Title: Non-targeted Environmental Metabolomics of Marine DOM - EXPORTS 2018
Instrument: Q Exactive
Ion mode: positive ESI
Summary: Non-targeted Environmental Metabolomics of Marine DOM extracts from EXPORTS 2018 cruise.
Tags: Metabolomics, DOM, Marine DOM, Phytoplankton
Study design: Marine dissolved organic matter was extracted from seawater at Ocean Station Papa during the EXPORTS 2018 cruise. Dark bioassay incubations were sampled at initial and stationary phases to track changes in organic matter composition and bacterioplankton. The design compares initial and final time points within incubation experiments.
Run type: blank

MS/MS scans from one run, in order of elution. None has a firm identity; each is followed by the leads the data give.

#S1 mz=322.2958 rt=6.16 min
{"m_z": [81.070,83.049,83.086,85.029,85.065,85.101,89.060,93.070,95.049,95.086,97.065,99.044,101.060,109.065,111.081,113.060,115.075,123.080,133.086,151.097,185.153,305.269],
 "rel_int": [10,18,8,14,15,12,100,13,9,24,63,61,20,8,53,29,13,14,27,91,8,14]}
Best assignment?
Tentatively 2-[2-(2-undecoxyethoxy)ethoxy]ethanol, CCCCCCCCCCCOCCOCCOCCO or a related isomer (C17H36O4, [M+NH4]+). Likely class: Organooxygen compounds. Estimated probability 0.51.
Fragment ions: m/z 81.070 C6H9+ | m/z 83.049 C5H7O+ | m/z 83.086 C6H11+ | m/z 85.029 C4H5O2+ | m/z 85.065 C5H9O+ | m/z 85.101 C6H13+ | m/z 93.070 C7H9+ | m/z 95.049 C6H7O+ | m/z 95.086 C7H11+ | m/z 97.065 C6H9O+ | m/z 99.044 C5H7O2+ | m/z 101.060 C5H9O2+ | m/z 109.065 C7H9O+ | m/z 111.081 C7H11O+ | m/z 113.060 C6H9O2+ | m/z 115.075 C6H11O2+ | m/z 151.097 C6H15O4+ | m/z 305.269 C17H37O4+
Candidates for C17H36O4 [M+NH4]+, with the chance of each: 22% 2-[2-(2-undecoxyethoxy)ethoxy]ethanol, CCCCCCCCCCCOCCOCCOCCO | 78% other

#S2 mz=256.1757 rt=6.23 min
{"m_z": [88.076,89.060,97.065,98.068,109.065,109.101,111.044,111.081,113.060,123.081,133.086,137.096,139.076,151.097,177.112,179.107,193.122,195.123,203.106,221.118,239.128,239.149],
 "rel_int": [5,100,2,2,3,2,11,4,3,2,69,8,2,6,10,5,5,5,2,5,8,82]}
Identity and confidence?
[M+NH4]+ of C10H22O6; best candidate, uncertain: pentaethylene glycol, OCCOCCOCCOCCOCCO. Likely class: Organooxygen compounds. Estimated probability 0.59.
Fragment ions: m/z 89.060 C4H9O2+ | m/z 111.044 C6H7O2+ | m/z 133.086 C6H13O3+ | m/z 137.096 C9H13O+ | m/z 151.097 C6H15O4+ | m/z 177.112 C8H17O4+ | m/z 195.123 C8H19O5+ | m/z 239.149 C10H23O6+
Candidates for C10H22O6 [M+NH4]+, with the chance of each: 59% pentaethylene glycol, OCCOCCOCCOCCOCCO | 41% other

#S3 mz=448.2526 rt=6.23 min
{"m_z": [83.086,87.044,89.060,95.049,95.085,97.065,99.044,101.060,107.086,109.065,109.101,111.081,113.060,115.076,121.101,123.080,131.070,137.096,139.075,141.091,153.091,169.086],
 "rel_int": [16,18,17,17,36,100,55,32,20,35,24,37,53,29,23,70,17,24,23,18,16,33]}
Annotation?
Fragments with one fitting formula: 153.091 C9H13O2+, 141.091 C8H13O2+, 137.096 C9H13O+, 131.070 C6H11O3+, 121.101 C9H13+, 115.076 C6H11O2+, 113.060 C6H9O2+, 111.081 C7H11O+, 109.101 C8H13+, 109.065 C7H9O+, 107.086 C8H11+, 101.060 C5H9O2+, 99.044 C5H7O2+, 97.065 C6H9O+, 95.085 C7H11+, 95.049 C6H7O+, 89.060 C4H9O2+, 87.044 C4H7O2+, 83.086 C6H11+. Ranked ion formulas (unconfirmed): C25H38NO4S+ (score 0.49, explains 100%). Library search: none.

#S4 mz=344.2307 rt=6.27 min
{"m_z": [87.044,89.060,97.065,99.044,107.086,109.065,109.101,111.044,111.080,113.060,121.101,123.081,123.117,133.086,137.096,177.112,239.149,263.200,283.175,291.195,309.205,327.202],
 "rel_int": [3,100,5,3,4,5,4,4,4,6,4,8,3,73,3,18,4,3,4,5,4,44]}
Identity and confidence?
Fragments with one fitting formula: 133.086 C6H13O3+, 113.060 C6H9O2+, 109.065 C7H9O+, 89.060 C4H9O2+. No confident formula. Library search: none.

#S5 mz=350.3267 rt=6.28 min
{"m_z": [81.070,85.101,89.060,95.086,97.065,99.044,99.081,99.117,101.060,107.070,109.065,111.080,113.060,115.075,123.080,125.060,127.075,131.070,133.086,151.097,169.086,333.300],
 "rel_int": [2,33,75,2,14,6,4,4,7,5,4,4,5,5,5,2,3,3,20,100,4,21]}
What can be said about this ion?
Tentatively 2-[2-(2-tridecoxyethoxy)ethoxy]ethanol, CCCCCCCCCCCCCOCCOCCOCCO or a related isomer (C19H40O4, [M+NH4]+). Likely class: Organooxygen compounds. Estimated probability 0.56.
Fragment ions: m/z 85.101 C6H13+ | m/z 97.065 C6H9O+ | m/z 99.044 C5H7O2+ | m/z 99.081 C6H11O+ | m/z 101.060 C5H9O2+ | m/z 107.070 C4H11O3+ | m/z 111.080 C7H11O+ | m/z 113.060 C6H9O2+ | m/z 115.075 C6H11O2+ | m/z 151.097 C6H15O4+ | m/z 333.300 C19H41O4+
Candidates for C19H40O4 [M+NH4]+, with the chance of each: 56% 2-[2-(2-tridecoxyethoxy)ethoxy]ethanol, CCCCCCCCCCCCCOCCOCCOCCO | 44% other

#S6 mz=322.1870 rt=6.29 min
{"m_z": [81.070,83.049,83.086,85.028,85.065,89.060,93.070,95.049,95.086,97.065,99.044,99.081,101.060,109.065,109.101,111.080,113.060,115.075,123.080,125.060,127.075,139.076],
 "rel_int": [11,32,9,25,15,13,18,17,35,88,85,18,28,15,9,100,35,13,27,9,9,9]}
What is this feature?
Likely formula C14H24O7 ([M+NH4]+, ion C14H28NO7+). Estimated probability 0.76.
Fragment ions: m/z 81.070 C6H9+ | m/z 83.049 C5H7O+ | m/z 83.086 C6H11+ | m/z 85.028 C4H5O2+ | m/z 85.065 C5H9O+ | m/z 89.060 C4H9O2+ | m/z 93.070 C7H9+ | m/z 95.049 C6H7O+ | m/z 95.086 C7H11+ | m/z 97.065 C6H9O+ | m/z 99.044 C5H7O2+ | m/z 99.081 C6H11O+ | m/z 101.060 C5H9O2+ | m/z 109.065 C7H9O+ | m/z 109.101 C8H13+ | m/z 111.080 C7H11O+ | m/z 113.060 C6H9O2+ | m/z 115.075 C6H11O2+ | m/z 125.060 C7H9O2+ | m/z 127.075 C7H11O2+ | m/z 139.076 C8H11O2+

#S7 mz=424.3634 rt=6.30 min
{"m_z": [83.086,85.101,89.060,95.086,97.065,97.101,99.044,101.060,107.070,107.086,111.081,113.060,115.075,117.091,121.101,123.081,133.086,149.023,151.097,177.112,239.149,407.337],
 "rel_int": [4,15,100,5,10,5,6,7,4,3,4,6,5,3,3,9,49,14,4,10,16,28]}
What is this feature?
[M+NH4]+ of C22H46O6; probably Laureth-5, CCCCCCCCCCCCOCCOCCOCCOCCOCCO or a near isomer. Likely class: Organooxygen compounds. Estimated probability 0.79.
Fragment ions: m/z 85.101 C6H13+ | m/z 95.086 C7H11+ | m/z 97.065 C6H9O+ | m/z 97.101 C7H13+ | m/z 99.044 C5H7O2+ | m/z 101.060 C5H9O2+ | m/z 107.070 C4H11O3+ | m/z 113.060 C6H9O2+ | m/z 115.075 C6H11O2+ | m/z 151.097 C6H15O4+ | m/z 239.149 C10H23O6+ | m/z 407.337 C22H47O6+
Candidates for C22H46O6 [M+NH4]+, with the chance of each: 79% Laureth-5, CCCCCCCCCCCCOCCOCCOCCOCCOCCO | 21% other

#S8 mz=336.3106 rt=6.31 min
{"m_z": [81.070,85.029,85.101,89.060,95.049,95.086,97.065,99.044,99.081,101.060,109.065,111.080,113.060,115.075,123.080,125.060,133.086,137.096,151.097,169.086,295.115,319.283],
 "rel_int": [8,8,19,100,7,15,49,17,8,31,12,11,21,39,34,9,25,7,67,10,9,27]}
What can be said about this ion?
[M+NH4]+ of C18H38O4; probably Triethylene Glycol Monododecyl Ether, CCCCCCCCCCCCOCCOCCOCCO or a near isomer. Estimated probability 0.79.
Fragment ions: m/z 81.070 C6H9+ | m/z 85.029 C4H5O2+ | m/z 85.101 C6H13+ | m/z 95.049 C6H7O+ | m/z 95.086 C7H11+ | m/z 97.065 C6H9O+ | m/z 99.044 C5H7O2+ | m/z 99.081 C6H11O+ | m/z 101.060 C5H9O2+ | m/z 109.065 C7H9O+ | m/z 111.080 C7H11O+ | m/z 113.060 C6H9O2+ | m/z 115.075 C6H11O2+ | m/z 137.096 C9H13O+ | m/z 151.097 C6H15O4+
Candidates for C18H38O4 [M+NH4]+, with the chance of each: 35% Triethylene Glycol Monododecyl Ether, CCCCCCCCCCCCOCCOCCOCCO | 65% other

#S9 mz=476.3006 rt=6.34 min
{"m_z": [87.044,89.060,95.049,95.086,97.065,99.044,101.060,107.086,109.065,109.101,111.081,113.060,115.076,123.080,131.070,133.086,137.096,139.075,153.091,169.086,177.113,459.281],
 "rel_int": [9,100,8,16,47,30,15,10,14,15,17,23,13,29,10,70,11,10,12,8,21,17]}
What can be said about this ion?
Tentative composition C27H42NO6+. This spectrum alone may not be enough to confirm it. Estimated probability 0.73.
Fragment ions: m/z 87.044 C4H7O2+ | m/z 95.049 C6H7O+ | m/z 95.086 C7H11+ | m/z 97.065 C6H9O+ | m/z 99.044 C5H7O2+ | m/z 101.060 C5H9O2+ | m/z 107.086 C8H11+ | m/z 109.065 C7H9O+ | m/z 109.101 C8H13+ | m/z 111.081 C7H11O+ | m/z 113.060 C6H9O2+ | m/z 115.076 C6H11O2+ | m/z 131.070 C6H11O3+ | m/z 137.096 C9H13O+ | m/z 139.075 C8H11O2+ | m/z 153.091 C9H13O2+ | m/z 169.086 C9H13O3+

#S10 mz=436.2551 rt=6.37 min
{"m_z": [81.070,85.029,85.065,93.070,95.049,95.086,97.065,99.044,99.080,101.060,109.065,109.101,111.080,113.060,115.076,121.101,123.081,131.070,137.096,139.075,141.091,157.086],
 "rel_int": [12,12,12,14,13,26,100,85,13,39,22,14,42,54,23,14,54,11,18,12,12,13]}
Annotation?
Likely formula C20H34O9 ([M+NH4]+, ion C20H38NO9+). Estimated probability 0.87.
Fragment ions: m/z 81.070 C6H9+ | m/z 85.029 C4H5O2+ | m/z 85.065 C5H9O+ | m/z 93.070 C7H9+ | m/z 95.049 C6H7O+ | m/z 95.086 C7H11+ | m/z 97.065 C6H9O+ | m/z 99.044 C5H7O2+ | m/z 99.080 C6H11O+ | m/z 101.060 C5H9O2+ | m/z 109.065 C7H9O+ | m/z 109.101 C8H13+ | m/z 111.080 C7H11O+ | m/z 113.060 C6H9O2+ | m/z 115.076 C6H11O2+ | m/z 121.101 C9H13+ | m/z 131.070 C6H11O3+ | m/z 137.096 C9H13O+ | m/z 139.075 C8H11O2+ | m/z 141.091 C8H13O2+ | m/z 157.086 C8H13O3+

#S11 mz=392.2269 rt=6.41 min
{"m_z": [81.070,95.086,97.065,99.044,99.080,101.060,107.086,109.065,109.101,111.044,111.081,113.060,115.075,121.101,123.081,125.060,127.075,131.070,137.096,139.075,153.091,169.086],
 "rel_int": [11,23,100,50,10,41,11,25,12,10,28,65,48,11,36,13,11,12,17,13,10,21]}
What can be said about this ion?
Tentative composition C18H34NO8+. Estimated probability 0.64.
Fragment ions: m/z 81.070 C6H9+ | m/z 95.086 C7H11+ | m/z 97.065 C6H9O+ | m/z 99.044 C5H7O2+ | m/z 99.080 C6H11O+ | m/z 101.060 C5H9O2+ | m/z 107.086 C8H11+ | m/z 109.065 C7H9O+ | m/z 109.101 C8H13+ | m/z 111.044 C6H7O2+ | m/z 111.081 C7H11O+ | m/z 113.060 C6H9O2+ | m/z 115.075 C6H11O2+ | m/z 121.101 C9H13+ | m/z 125.060 C7H9O2+ | m/z 127.075 C7H11O2+ | m/z 131.070 C6H11O3+ | m/z 137.096 C9H13O+ | m/z 139.075 C8H11O2+ | m/z 153.091 C9H13O2+ | m/z 169.086 C9H13O3+

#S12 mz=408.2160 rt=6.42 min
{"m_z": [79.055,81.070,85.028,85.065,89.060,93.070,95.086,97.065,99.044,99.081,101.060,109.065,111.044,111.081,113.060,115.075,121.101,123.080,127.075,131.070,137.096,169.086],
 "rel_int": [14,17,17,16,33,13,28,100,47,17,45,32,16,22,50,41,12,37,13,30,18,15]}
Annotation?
Fragments with one fitting formula: 137.096 C9H13O+, 131.070 C6H11O3+, 127.075 C7H11O2+, 121.101 C9H13+, 115.075 C6H11O2+, 113.060 C6H9O2+, 111.081 C7H11O+, 111.044 C6H7O2+, 109.065 C7H9O+, 101.060 C5H9O2+, 99.081 C6H11O+, 99.044 C5H7O2+, 97.065 C6H9O+, 95.086 C7H11+, 93.070 C7H9+, 89.060 C4H9O2+, 85.065 C5H9O+, 85.028 C4H5O2+, 81.070 C6H9+, 79.055 C6H7+. No confident formula. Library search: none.

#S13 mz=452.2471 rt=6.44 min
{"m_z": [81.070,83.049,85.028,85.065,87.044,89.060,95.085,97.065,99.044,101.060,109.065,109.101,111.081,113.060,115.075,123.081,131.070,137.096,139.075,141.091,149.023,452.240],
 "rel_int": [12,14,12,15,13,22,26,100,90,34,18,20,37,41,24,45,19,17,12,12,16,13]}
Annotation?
Likely formula C20H34O10 ([M+NH4]+, ion C20H38NO10+). Estimated probability 0.75.
Fragment ions: m/z 81.070 C6H9+ | m/z 83.049 C5H7O+ | m/z 85.028 C4H5O2+ | m/z 85.065 C5H9O+ | m/z 87.044 C4H7O2+ | m/z 89.060 C4H9O2+ | m/z 95.085 C7H11+ | m/z 97.065 C6H9O+ | m/z 99.044 C5H7O2+ | m/z 101.060 C5H9O2+ | m/z 109.065 C7H9O+ | m/z 109.101 C8H13+ | m/z 111.081 C7H11O+ | m/z 113.060 C6H9O2+ | m/z 115.075 C6H11O2+ | m/z 131.070 C6H11O3+ | m/z 137.096 C9H13O+ | m/z 139.075 C8H11O2+ | m/z 141.091 C8H13O2+ | m/z 149.023 C8H5O3+

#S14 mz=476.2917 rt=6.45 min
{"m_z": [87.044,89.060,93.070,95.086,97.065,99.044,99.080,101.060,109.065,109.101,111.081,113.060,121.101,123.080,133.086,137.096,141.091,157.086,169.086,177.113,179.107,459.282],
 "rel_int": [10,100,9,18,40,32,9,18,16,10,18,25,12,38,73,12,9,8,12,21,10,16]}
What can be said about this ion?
Fragments with one fitting formula: 157.086 C8H13O3+, 141.091 C8H13O2+, 137.096 C9H13O+, 133.086 C6H13O3+, 121.101 C9H13+, 113.060 C6H9O2+, 111.081 C7H11O+, 109.101 C8H13+, 109.065 C7H9O+, 101.060 C5H9O2+, 99.080 C6H11O+, 99.044 C5H7O2+, 97.065 C6H9O+, 95.086 C7H11+, 93.070 C7H9+, 89.060 C4H9O2+, 87.044 C4H7O2+. No confident formula. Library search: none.

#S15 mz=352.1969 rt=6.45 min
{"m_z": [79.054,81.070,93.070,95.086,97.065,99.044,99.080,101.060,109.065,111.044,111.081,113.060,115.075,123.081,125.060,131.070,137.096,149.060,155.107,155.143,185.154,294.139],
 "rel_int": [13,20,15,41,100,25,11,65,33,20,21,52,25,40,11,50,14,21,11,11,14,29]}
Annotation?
Likely formula C15H26O8 ([M+NH4]+, ion C15H30NO8+). Estimated probability 0.88.
Fragment ions: m/z 79.054 C6H7+ | m/z 81.070 C6H9+ | m/z 93.070 C7H9+ | m/z 95.086 C7H11+ | m/z 97.065 C6H9O+ | m/z 99.044 C5H7O2+ | m/z 99.080 C6H11O+ | m/z 101.060 C5H9O2+ | m/z 109.065 C7H9O+ | m/z 111.044 C6H7O2+ | m/z 111.081 C7H11O+ | m/z 113.060 C6H9O2+ | m/z 115.075 C6H11O2+ | m/z 125.060 C7H9O2+ | m/z 131.070 C6H11O3+ | m/z 137.096 C9H13O+ | m/z 149.060 C9H9O2+ | m/z 155.107 C9H15O2+ | m/z 155.143 C10H19O+ | m/z 185.154 C11H21O2+

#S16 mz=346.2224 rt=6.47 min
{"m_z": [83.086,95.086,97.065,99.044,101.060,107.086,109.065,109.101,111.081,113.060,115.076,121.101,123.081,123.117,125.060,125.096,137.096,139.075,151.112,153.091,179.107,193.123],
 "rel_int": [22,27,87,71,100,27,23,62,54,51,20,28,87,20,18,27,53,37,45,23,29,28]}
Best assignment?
Likely formula C17H28O6 ([M+NH4]+, ion C17H32NO6+). Estimated probability 0.86.
Fragment ions: m/z 83.086 C6H11+ | m/z 95.086 C7H11+ | m/z 97.065 C6H9O+ | m/z 99.044 C5H7O2+ | m/z 101.060 C5H9O2+ | m/z 107.086 C8H11+ | m/z 109.065 C7H9O+ | m/z 109.101 C8H13+ | m/z 111.081 C7H11O+ | m/z 113.060 C6H9O2+ | m/z 115.076 C6H11O2+ | m/z 121.101 C9H13+ | m/z 123.117 C9H15+ | m/z 125.060 C7H9O2+ | m/z 125.096 C8H13O+ | m/z 137.096 C9H13O+ | m/z 139.075 C8H11O2+ | m/z 151.112 C10H15O+ | m/z 153.091 C9H13O2+ | m/z 179.107 C11H15O2+

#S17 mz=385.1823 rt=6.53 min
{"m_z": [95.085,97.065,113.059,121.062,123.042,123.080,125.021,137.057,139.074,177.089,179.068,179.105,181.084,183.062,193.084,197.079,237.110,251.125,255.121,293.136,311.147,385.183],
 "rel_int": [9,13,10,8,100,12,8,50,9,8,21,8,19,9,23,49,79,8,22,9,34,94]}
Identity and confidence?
Tentative composition C17H30NaO8+. Estimated probability 0.62.
Fragment ions: m/z 95.085 C7H11+ | m/z 97.065 C6H9O+ | m/z 113.059 C6H9O2+ | m/z 121.062 C6H10NaO+ | m/z 125.021 C4H6NaO3+ | m/z 139.074 C8H11O2+ | m/z 177.089 C9H14NaO2+ | m/z 179.068 C8H12NaO3+ | m/z 179.105 C9H16NaO2+ | m/z 181.084 C8H14NaO3+ | m/z 183.062 C7H12NaO4+ | m/z 193.084 C9H14NaO3+ | m/z 197.079 C8H14NaO4+ | m/z 237.110 C11H18NaO4+ | m/z 251.125 C12H20NaO4+ | m/z 255.121 C11H20NaO5+ | m/z 293.136 C14H22NaO5+ | m/z 311.147 C14H24NaO6+ | m/z 385.183 precursor

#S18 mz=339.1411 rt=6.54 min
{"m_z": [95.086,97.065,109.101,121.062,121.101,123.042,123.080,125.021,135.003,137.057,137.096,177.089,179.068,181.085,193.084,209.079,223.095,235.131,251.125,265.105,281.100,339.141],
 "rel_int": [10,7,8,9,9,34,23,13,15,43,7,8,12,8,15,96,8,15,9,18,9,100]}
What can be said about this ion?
Likely formula C15H24O7 ([M+Na]+, ion C15H24NaO7+). Estimated probability 0.88.
Fragment ions: m/z 95.086 C7H11+ | m/z 97.065 C6H9O+ | m/z 109.101 C8H13+ | m/z 121.062 C6H10NaO+ | m/z 121.101 C9H13+ | m/z 125.021 C4H6NaO3+ | m/z 137.096 C9H13O+ | m/z 177.089 C9H14NaO2+ | m/z 179.068 C8H12NaO3+ | m/z 193.084 C9H14NaO3+ | m/z 209.079 C9H14NaO4+ | m/z 223.095 C10H16NaO4+ | m/z 235.131 C12H20NaO3+ | m/z 251.125 C12H20NaO4+ | m/z 265.105 C12H18NaO5+ | m/z 281.100 C12H18NaO6+ | m/z 339.141 precursor

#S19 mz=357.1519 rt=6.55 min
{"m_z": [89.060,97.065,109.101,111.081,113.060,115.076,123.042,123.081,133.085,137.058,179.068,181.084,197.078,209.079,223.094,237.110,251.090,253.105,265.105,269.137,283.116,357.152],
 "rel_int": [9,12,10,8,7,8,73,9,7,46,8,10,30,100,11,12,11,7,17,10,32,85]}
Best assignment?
Likely formula C15H26O8 ([M+Na]+, ion C15H26NaO8+). Estimated probability 0.83.
Fragment ions: m/z 89.060 C4H9O2+ | m/z 97.065 C6H9O+ | m/z 109.101 C8H13+ | m/z 111.081 C7H11O+ | m/z 113.060 C6H9O2+ | m/z 115.076 C6H11O2+ | m/z 133.085 C6H13O3+ | m/z 179.068 C8H12NaO3+ | m/z 181.084 C8H14NaO3+ | m/z 197.078 C8H14NaO4+ | m/z 209.079 C9H14NaO4+ | m/z 223.094 C10H16NaO4+ | m/z 237.110 C11H18NaO4+ | m/z 251.090 C11H16NaO5+ | m/z 253.105 C11H18NaO5+ | m/z 265.105 C12H18NaO5+ | m/z 283.116 C12H20NaO6+ | m/z 357.152 precursor

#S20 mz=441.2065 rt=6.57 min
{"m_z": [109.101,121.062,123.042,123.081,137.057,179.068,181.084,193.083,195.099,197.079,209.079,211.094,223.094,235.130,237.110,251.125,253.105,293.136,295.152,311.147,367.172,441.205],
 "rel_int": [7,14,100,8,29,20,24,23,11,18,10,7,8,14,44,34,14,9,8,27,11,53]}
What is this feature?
Likely magnesium adduct ion: MgC17H34N2O8Na+. Estimated probability 0.56.

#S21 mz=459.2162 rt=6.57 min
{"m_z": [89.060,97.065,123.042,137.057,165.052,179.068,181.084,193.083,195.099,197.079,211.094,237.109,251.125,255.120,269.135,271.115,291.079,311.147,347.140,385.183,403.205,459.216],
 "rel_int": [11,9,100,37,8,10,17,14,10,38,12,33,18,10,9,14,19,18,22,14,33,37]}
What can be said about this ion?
Fragments with one fitting formula: 97.065 C6H9O+, 89.060 C4H9O2+. No confident formula. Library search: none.

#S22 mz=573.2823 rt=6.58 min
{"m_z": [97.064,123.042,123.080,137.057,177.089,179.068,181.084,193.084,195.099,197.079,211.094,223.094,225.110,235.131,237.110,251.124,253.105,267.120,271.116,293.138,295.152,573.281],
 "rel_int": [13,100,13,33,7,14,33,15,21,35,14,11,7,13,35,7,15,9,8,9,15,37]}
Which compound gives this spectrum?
Fragments with one fitting formula: 97.064 C6H9O+. Ranked ion formulas (unconfirmed): C33H42NaO7+ (score 0.26, explains 93%). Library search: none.
